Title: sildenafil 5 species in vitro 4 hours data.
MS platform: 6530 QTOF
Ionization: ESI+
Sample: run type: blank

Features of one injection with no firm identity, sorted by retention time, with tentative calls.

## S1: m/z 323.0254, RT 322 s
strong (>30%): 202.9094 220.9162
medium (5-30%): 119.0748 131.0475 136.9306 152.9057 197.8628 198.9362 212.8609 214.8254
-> Likely inorganic or metal-containing ion. (p = 0.65)

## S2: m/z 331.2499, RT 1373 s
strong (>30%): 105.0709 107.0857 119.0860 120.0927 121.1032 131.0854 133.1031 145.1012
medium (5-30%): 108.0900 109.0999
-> Best ion formula, uncertain: C18H35O5+. This ion alone may not settle the call. (p = 0.52).
Fragment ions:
  m/z 145.1012 C11H13+
  m/z 131.0854 C10H11+
  m/z 119.0860 C9H11+
  m/z 107.0857 C8H11+
  m/z 105.0709 C8H9+

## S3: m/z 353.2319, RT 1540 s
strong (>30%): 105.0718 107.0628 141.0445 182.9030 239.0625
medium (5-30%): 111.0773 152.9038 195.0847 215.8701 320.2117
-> Best ion formula, uncertain: C18H34NaO5+. This ion alone may not settle the call. Some main peaks are unassigned, so the spectrum may be mixed.

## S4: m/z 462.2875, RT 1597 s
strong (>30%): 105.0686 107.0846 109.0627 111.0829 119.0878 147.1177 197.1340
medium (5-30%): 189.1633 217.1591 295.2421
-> Best ion formula, uncertain: C26H40NO6+.

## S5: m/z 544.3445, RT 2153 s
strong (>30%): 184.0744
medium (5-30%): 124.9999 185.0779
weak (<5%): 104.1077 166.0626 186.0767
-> Likely the lipid LPC 20:4 (C28H50NO7P, [M+H]+). (p = 0.89).
Fragment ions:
  m/z 184.0744 C5H15NO4P+
  m/z 124.9999 C2H6O4P+
  m/z 104.1077 C5H14NO+
